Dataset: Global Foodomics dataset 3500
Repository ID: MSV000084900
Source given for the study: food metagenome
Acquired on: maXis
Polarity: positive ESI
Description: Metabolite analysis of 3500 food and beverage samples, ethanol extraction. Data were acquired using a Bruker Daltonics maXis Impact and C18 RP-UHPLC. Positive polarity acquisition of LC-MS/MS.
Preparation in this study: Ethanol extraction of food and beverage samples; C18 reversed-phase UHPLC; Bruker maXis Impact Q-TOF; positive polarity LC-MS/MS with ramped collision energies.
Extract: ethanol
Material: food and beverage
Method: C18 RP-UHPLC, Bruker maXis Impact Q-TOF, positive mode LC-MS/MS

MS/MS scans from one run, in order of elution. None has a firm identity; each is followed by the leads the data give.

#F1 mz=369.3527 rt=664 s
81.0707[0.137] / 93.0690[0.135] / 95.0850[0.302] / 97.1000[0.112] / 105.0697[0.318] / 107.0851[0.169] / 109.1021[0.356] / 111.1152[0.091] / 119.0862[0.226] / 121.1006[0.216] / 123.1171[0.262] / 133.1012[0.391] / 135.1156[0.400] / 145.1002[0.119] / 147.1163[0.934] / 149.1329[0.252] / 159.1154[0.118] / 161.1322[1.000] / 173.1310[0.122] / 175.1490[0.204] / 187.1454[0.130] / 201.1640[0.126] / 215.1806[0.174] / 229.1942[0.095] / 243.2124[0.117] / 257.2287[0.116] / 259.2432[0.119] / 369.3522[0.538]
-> [M+H-2H2O]+ of C27H48O2; a weak lead is 5beta-cholestane-3alpha,7alpha-diol, CC(C)CCCC(C)C1CCC2C3C(O)CC4CC(O)CCC4(C)C3CCC12C or something close to it.
Ranked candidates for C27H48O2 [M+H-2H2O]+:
- 5-beta-cholestan-3-beta,6-beta-diol, CC(C)CCCC(C)C1CCC2C3CC(O)C4CC(O)CCC4(C)C3CCC12C, p=0.13
- CC(C)CCCC(C)C1CCC2C3CCC4CC(O)CC(O)C4(C)C3CCC12C, p=0.06
- 5beta-cholestane-3alpha,7alpha-diol, CC(C)CCCC(C)C1CCC2C3C(O)CC4CC(O)CCC4(C)C3CCC12C, p=0.05
- 5alpha-Hydroxycholesterol, CC(C)CCCC(C)C1CCC2C3CCC4(O)CC(O)CCC4(C)C3CCC12C, p=0.05
- not listed, p=0.71
Peak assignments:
- 369.3522 C27H45+ (precursor)
- 229.1942 C17H25+
- 201.1640 C15H21+
- 161.1322 C12H17+
- 149.1329 C11H17+
- 147.1163 C11H15+
- 145.1002 C11H13+
- 133.1012 C10H13+
- 123.1171 C9H15+
- 121.1006 C9H13+
- 119.0862 C9H11+
- 107.0851 C8H11+
- 105.0697 C8H9+
- 95.0850 C7H11+
- 93.0690 C7H9+
- 81.0707 C6H9+

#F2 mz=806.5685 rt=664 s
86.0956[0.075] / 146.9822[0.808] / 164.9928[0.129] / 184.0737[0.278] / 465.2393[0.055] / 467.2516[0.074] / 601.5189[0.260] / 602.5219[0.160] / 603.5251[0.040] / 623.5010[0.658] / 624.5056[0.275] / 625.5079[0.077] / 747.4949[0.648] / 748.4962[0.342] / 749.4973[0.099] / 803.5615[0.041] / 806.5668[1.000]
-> Tentative composition C44H82NNaO8P+.
Peak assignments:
- 806.5668 C44H82NNaO8P+ (precursor)
- 747.4949 C41H73NaO8P+ (loss of C3H9N)
- 601.5189 C39H69O4+
- 467.2516 C23H41NaO6P+
- 465.2393 C23H39NaO6P+
- 164.9928 C2H7NaO5P+
- 146.9822 C2H5NaO4P+
- 86.0956 C5H12N+

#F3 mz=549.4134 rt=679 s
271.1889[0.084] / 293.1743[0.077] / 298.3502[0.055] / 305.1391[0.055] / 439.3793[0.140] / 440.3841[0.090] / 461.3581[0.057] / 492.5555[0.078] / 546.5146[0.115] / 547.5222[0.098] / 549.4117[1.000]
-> Tentative composition C31H58NaO6+.
Peak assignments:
- 549.4117 C31H58NaO6+ (precursor)
- 461.3581 C27H50NaO4+ (loss of C4H8O2)
- 439.3793 C27H51O4+
- 293.1743 C17H25O4+

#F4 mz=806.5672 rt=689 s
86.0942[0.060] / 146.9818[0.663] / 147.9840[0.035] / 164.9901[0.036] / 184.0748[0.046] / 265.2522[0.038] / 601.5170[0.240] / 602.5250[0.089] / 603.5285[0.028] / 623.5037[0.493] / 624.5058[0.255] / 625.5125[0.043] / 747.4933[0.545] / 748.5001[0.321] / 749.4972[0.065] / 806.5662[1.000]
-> Tentative composition C44H82NNaO8P+.
Peak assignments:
- 806.5662 C44H82NNaO8P+ (precursor)
- 748.5001 C41H74NaO8P+•
- 747.4933 C41H73NaO8P+ (loss of C3H9N)
- 624.5058 C35H72NNaO4P+
- 623.5037 C41H67O4+
- 265.2522 C18H33O+
- 184.0748 C12H10NO+
- 146.9818 C2H5NaO4P+

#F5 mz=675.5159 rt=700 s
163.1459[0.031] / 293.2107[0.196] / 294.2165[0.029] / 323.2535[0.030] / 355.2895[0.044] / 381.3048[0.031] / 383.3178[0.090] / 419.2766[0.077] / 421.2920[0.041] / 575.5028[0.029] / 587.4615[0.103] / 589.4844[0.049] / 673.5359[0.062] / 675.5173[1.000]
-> Tentative composition C39H72NaO7+.
Peak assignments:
- 675.5173 C39H72NaO7+ (precursor)
- 589.4844 C37H65O5+ (loss of C2H7NaO2)
- 587.4615 C35H64NaO5+ (loss of C4H8O2)
- 421.2920 C23H42NaO5+
- 419.2766 C23H40NaO5+
- 293.2107 C18H29O3+

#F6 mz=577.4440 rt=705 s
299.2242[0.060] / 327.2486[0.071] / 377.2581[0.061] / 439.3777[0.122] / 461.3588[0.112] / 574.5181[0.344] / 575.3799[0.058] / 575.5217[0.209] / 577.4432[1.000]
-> Tentative composition C33H62NaO6+.

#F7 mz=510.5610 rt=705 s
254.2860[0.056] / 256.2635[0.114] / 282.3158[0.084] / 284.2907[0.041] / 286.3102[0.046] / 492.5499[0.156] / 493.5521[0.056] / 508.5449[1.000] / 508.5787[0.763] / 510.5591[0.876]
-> Likely formula C34H71NO ([M+H]+, ion C34H72NO+).

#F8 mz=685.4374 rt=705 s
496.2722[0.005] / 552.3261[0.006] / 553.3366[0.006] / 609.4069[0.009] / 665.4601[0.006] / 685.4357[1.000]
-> Tentative composition C42H63NaO4P+. Another ion of the same compound would help confirm this.

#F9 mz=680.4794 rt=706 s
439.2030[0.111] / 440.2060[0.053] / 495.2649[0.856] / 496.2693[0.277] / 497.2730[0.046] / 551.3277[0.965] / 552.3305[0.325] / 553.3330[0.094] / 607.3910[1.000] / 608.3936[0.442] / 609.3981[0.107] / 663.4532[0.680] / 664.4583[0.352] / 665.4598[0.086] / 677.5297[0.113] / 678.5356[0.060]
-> Likely Tris(2,4-di-tert-butylphenyl)phosphate, CC(C)(C)c1ccc(OP(=O)(Oc2ccc(C(C)(C)C)cc2C(C)(C)C)Oc2ccc(C(C)(C)C)cc2C(C)(C)C)c(C(C)(C)C)c1 (C42H63O4P, [M+NH4]+).
Ranked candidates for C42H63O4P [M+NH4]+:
- Tris(2,4-di-tert-butylphenyl)phosphate, CC(C)(C)c1ccc(OP(=O)(Oc2ccc(C(C)(C)C)cc2C(C)(C)C)Oc2ccc(C(C)(C)C)cc2C(C)(C)C)c(C(C)(C)C)c1, p=0.80
- not listed, p=0.20
Peak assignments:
- 664.4583 C42H65O4P+•
- 663.4532 C42H64O4P+ (loss of NH3)
- 607.3910 C38H56O4P+ (loss of C4H11N)
- 551.3277 C34H48O4P+
- 495.2649 C30H40O4P+
- 439.2030 C26H32O4P+

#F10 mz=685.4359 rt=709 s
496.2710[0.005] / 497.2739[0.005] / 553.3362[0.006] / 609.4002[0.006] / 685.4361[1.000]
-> Tentative composition C42H63NaO4P+. Another ion of the same compound would help confirm this.

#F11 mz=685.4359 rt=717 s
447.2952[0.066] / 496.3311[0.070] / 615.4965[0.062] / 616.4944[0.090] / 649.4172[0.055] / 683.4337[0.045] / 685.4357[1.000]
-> The ion is C42H63NaO4P+. Another ion of the same compound would help confirm this.

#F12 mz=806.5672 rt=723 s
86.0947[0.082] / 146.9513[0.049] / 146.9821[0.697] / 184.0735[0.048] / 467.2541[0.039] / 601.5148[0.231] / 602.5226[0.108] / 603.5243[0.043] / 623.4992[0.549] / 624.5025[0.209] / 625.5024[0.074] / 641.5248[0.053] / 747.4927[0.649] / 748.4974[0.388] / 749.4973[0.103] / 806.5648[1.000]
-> Tentative composition C44H82NNaO8P+.
Peak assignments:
- 806.5648 C44H82NNaO8P+ (precursor)
- 748.4974 C41H74NaO8P+•
- 747.4927 C41H73NaO8P+ (loss of C3H9N)
- 601.5148 C37H70NaO4+
- 146.9821 C2H5NaO4P+

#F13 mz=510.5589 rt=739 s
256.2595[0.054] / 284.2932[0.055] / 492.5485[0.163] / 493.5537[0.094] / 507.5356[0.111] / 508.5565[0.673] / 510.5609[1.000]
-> Reads as inorganic or metal-containing ion.

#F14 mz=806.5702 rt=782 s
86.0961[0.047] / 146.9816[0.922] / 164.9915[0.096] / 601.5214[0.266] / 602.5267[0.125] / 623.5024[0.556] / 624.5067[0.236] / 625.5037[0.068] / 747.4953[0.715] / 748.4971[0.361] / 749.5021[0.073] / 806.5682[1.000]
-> Tentative composition C44H82NNaO8P+. Class: Glycerophospholipids.
Peak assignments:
- 806.5682 C44H82NNaO8P+ (precursor)
- 748.4971 C41H74NaO8P+•
- 747.4953 C41H73NaO8P+ (loss of C3H9N)
- 164.9915 C2H7NaO5P+
- 146.9816 C2H5NaO4P+
- 86.0961 C5H12N+

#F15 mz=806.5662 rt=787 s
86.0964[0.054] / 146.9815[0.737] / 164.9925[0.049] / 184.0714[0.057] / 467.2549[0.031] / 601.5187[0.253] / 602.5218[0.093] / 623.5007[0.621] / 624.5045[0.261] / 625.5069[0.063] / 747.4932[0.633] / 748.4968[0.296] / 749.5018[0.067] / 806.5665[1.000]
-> Tentative composition C44H82NNaO8P+.
Peak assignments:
- 806.5665 C44H82NNaO8P+ (precursor)
- 747.4932 C41H73NaO8P+ (loss of C3H9N)
- 164.9925 C2H7NaO5P+
- 146.9815 C2H5NaO4P+
- 86.0964 C5H12N+
